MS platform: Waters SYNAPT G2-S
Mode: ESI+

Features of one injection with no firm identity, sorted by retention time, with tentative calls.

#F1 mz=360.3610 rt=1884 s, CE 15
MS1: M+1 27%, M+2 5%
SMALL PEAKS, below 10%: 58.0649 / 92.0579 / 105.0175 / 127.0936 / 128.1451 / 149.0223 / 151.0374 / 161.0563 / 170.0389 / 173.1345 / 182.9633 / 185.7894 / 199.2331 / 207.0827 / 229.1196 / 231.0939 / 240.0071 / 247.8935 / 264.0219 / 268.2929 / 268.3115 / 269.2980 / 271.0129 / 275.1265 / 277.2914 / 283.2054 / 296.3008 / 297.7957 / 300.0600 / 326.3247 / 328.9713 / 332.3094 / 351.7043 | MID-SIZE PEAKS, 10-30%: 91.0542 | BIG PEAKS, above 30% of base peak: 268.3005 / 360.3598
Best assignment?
[M]+ of C25H46N; a weak lead is Cetalkonium, CCCCCCCCCCCCCCCC[N+](C)(C)Cc1ccccc1 or something close to it.

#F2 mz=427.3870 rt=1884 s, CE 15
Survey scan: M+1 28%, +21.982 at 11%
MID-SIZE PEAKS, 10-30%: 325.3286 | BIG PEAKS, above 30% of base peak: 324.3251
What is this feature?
[M+H]+ of C25H50N2O3; a weak lead is carboxymethyl-dimethyl-[3-(octadecanoylamino)propyl]azanium, CCCCCCCCCCCCCCCCCC(=O)NCCC[N+](C)(C)CC(=O)[O-] or something close to it. Confidence 0.68.
Peak formulas, by exact mass: 324.3251 C21H42NO+ (loss of C4H9NO2)
Structure candidates for C25H50N2O3 [M+H]+, most likely first: carboxymethyl-dimethyl-[3-(octadecanoylamino)propyl]azanium, CCCCCCCCCCCCCCCCCC(=O)NCCC[N+](C)(C)CC(=O)[O-] (68%); CC(C)CCCCCCCCCCCCCCC(=O)NCCC[N+](C)(C)CC(=O)[O-] (6%); none of these (26%)

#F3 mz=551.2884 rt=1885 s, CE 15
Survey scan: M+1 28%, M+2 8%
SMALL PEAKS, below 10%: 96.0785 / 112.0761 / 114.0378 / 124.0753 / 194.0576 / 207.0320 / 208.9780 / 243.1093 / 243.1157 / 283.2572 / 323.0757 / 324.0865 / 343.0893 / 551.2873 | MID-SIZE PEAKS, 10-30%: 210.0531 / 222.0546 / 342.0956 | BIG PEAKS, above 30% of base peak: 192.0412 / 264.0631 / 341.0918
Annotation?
Ranked ion formulas (unconfirmed): C33H40N2NaO4+ (94% of fragment height).

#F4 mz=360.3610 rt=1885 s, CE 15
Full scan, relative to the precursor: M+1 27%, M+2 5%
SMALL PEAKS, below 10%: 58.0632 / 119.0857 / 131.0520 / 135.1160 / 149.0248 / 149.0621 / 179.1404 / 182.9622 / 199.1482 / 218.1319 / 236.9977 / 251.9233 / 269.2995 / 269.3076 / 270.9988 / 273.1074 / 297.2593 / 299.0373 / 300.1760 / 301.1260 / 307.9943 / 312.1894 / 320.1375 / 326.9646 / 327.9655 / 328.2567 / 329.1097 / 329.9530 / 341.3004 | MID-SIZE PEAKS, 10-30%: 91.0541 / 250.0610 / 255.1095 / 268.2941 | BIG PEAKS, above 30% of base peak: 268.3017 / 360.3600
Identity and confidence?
[M]+ of C25H46N; a weak lead is Cetalkonium, CCCCCCCCCCCCCCCC[N+](C)(C)Cc1ccccc1 or something close to it.

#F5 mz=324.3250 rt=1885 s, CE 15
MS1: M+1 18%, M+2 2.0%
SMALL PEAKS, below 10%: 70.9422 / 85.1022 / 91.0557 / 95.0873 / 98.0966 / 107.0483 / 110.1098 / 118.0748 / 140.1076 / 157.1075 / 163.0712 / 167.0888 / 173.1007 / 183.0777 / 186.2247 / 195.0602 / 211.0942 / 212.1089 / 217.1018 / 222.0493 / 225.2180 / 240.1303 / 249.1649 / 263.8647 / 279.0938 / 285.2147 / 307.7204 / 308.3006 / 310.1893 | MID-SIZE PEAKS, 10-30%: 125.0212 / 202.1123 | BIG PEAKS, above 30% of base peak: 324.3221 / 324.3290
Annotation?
By mass alone: 98.0966 C6H12N+, 85.1022 C6H13+.

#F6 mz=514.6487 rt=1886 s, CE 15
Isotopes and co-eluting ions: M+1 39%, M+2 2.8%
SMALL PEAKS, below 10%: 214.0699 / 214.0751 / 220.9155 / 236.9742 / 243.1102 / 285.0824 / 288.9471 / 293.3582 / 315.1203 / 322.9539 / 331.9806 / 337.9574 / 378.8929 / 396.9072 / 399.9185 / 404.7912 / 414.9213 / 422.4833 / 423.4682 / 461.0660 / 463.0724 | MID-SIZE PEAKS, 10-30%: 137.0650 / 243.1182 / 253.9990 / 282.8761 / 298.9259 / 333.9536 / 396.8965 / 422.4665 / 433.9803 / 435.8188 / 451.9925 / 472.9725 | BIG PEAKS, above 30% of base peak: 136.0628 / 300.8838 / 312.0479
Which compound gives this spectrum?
Reads as multiply charged ion. This ion alone may not settle the call. Confidence 0.90.

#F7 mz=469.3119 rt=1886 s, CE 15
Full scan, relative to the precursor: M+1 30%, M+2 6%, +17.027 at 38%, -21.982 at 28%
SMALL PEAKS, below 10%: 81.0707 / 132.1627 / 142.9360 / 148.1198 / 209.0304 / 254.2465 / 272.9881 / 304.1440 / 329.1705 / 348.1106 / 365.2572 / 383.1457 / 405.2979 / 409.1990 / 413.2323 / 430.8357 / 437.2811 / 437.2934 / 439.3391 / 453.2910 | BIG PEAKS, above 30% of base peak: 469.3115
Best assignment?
Composition C24H46NaO7+; not identified further. This ion alone may not settle the call.

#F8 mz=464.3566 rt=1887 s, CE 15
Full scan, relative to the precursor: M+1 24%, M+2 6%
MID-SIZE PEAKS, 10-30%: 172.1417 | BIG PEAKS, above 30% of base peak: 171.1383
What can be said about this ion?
[M+NH4]+ of C24H46O7, probably Tetraethylene glycol di(2-ethylhexanoate), CCCCC(CC)C(=O)OCCOCCOCCOCCOC(=O)C(CC)CCCC. Confidence 0.74.
Peak formulas, by exact mass: 171.1383 C10H19O2+
Structure candidates for C24H46O7 [M+NH4]+, most likely first: Tetraethylene glycol di(2-ethylhexanoate), CCCCC(CC)C(=O)OCCOCCOCCOCCOC(=O)C(CC)CCCC (74%); none of these (26%)

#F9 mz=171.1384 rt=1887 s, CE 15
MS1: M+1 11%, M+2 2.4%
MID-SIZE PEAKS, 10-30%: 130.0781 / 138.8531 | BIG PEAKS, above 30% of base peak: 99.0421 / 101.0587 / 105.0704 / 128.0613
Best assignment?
Ion formula probably C10H19O2+. Possibly formed in the source. Confidence 0.59.
Peak formulas, by exact mass: 99.0421 C5H7O2+ (loss of C5H12); 101.0587 C5H9O2+ (loss of C5H10); 105.0704 C8H9+ (loss of C2H10O2)

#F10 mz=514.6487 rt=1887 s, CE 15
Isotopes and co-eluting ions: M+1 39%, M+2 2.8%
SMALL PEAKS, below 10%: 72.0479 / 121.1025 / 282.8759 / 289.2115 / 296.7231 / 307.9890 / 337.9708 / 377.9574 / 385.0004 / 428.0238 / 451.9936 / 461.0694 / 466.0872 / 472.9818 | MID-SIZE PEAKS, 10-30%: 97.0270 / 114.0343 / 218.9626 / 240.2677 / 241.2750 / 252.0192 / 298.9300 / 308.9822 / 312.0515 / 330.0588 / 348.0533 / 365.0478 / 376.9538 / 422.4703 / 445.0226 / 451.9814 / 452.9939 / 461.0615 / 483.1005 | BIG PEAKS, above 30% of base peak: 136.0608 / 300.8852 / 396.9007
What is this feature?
Reads as multiply charged ion. This ion alone may not settle the call. Confidence 0.90.

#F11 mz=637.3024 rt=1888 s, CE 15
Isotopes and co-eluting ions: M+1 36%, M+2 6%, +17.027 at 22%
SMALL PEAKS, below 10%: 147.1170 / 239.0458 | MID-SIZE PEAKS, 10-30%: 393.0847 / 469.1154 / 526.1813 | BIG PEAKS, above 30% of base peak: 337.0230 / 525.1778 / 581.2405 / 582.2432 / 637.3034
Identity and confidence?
Ion formula probably C33H51O8P2+. Confidence 0.58.
Peak formulas, by exact mass: 147.1170 C11H15+; 393.0847 C15H23O8P2+; 469.1154 C21H27O8P2+ (loss of C12H24); 525.1778 C25H35O8P2+ (loss of C8H16); 581.2405 C29H43O8P2+ (loss of C4H8); 637.3034 C33H51O8P2+ precursor

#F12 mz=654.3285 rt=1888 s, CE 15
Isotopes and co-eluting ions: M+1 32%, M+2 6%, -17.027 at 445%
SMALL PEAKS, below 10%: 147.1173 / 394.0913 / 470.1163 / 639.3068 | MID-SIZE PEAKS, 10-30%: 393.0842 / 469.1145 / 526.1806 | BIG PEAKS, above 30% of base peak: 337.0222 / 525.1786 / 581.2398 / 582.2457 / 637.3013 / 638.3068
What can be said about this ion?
[M+NH4]+ of C33H50O8P2; best candidate, uncertain: CC(C)(C)c1ccc(OP2(=O)OCC3(CO2)COP(=O)(Oc2ccc(C(C)(C)C)cc2C(C)(C)C)OC3)c(C(C)(C)C)c1. Confidence 0.63.
Peak formulas, by exact mass: 147.1173 C11H15+; 393.0842 C15H23O8P2+; 469.1145 C21H27O8P2+ (loss of C12H27N); 525.1786 C25H35O8P2+ (loss of C8H19N); 581.2398 C29H43O8P2+ (loss of C4H11N); 637.3013 C33H51O8P2+ (loss of NH3)
Structure candidates for C33H50O8P2 [M+NH4]+, most likely first: CC(C)(C)c1ccc(OP2(=O)OCC3(CO2)COP(=O)(Oc2ccc(C(C)(C)C)cc2C(C)(C)C)OC3)c(C(C)(C)C)c1 (63%); none of these (37%)

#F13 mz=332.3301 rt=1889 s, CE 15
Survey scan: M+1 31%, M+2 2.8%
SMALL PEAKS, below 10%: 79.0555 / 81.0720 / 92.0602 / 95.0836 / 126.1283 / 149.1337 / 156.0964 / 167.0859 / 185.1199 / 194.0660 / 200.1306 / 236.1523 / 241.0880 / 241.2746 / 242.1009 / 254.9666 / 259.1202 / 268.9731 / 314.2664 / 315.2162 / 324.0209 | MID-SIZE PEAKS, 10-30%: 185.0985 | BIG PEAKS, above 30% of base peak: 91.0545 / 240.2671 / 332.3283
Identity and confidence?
[M]+ of C23H42N; a weak lead is Benzyl-dimethyl-tetradecylammonium, CCCCCCCCCCCCCC[N+](C)(C)Cc1ccccc1 or something close to it. Confidence 0.62.
Peak formulas, by exact mass: 79.0555 C6H7+; 91.0545 C7H7+; 95.0836 C7H11+; 126.1283 C8H16N+; 149.1337 C11H17+ (loss of C12H25N); 240.2671 C16H34N+ (loss of C7H8); 332.3283 C23H42N+ precursor
Structure candidates, most likely first: Benzyl-dimethyl-tetradecylammonium, CCCCCCCCCCCCCC[N+](C)(C)Cc1ccccc1 as [M]+ (62%); benzyl-ethyl-methyl-tridecylazanium, CCCCCCCCCCCCC[N+](C)(CC)Cc1ccccc1 as [M]+ (8%); Piptamine(antibiotic), CCCCCCCCCCCCCCCN(C)Cc1ccccc1 as [M+H]+ (4%); none of these (26%)

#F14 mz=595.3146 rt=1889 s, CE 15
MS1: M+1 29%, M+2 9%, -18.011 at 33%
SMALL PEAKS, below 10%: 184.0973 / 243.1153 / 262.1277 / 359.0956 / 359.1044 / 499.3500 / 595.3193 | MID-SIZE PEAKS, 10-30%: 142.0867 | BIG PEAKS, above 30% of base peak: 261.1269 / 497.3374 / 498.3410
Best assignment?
C27H52N2O8PS+; most likely C27H51N2O8PS as [M+H]+. No structure assigned. Likely class: Carboxylic acids and derivatives. Confidence 0.88.
Peak formulas, by exact mass: 142.0867 C7H12NO2+; 184.0973 C9H14NO3+; 359.1044 C11H24N2O7PS+; 497.3374 C27H49N2O4S+ (loss of H3PO4); 595.3193 C27H52N2O8PS+ precursor
Structure candidates for C27H51N2O8PS [M+H]+, most likely first: CCCCCCC=CCCCCCCCC(=O)SCCNC(=O)CCNC(=O)C(O)C(C)(C)COP(=O)(O)O (33%); none of these (67%)

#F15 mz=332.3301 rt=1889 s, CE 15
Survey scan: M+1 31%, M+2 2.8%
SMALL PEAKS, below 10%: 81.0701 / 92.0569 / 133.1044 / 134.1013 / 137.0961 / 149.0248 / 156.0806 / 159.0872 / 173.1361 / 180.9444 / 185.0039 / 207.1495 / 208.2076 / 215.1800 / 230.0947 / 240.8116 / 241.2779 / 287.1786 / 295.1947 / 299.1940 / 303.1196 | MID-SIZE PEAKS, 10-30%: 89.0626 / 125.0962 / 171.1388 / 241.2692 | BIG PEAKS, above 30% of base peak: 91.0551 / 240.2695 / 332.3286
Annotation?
[M]+ of C23H42N; a weak lead is Benzyl-dimethyl-tetradecylammonium, CCCCCCCCCCCCCC[N+](C)(C)Cc1ccccc1 or something close to it. Confidence 0.56.
Peak formulas, by exact mass: 81.0701 C6H9+; 91.0551 C7H7+; 208.2076 C14H26N+ (loss of C9H16); 240.2695 C16H34N+ (loss of C7H8); 332.3286 C23H42N+ precursor
Structure candidates, most likely first: Benzyl-dimethyl-tetradecylammonium, CCCCCCCCCCCCCC[N+](C)(C)Cc1ccccc1 as [M]+ (56%); Piptamine(antibiotic), CCCCCCCCCCCCCCCN(C)Cc1ccccc1 as [M+H]+ (8%); N-benzylhexadecan-1-amine, CCCCCCCCCCCCCCCCNCc1ccccc1 as [M+H]+ (8%); none of these (28%)
